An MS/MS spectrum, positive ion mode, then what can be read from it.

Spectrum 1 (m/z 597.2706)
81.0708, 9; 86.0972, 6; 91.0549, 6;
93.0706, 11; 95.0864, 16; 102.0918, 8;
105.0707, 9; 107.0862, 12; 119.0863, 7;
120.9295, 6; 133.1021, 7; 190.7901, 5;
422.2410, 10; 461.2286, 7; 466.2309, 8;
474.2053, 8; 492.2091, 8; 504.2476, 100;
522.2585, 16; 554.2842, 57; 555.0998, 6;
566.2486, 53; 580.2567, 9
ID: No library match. No confident formula. By mass alone: 119.0863 C9H11+, 107.0862 C8H11+, 102.0918 C5H12NO+, 93.0706 C7H9+, 91.0549 C7H7+. It comes off at 651 s.

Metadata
Organisms in the study include: Fungi, Bacteria, Eukaryota
Preparation in this study: Sediment extracts analysed by UHPLC coupled to Q Exactive Orbitrap mass spectrometer.
Method: UHPLC Q Exactive Orbitrap
Material: ocean sediment
Dataset: Ocean Sediments
MassIVE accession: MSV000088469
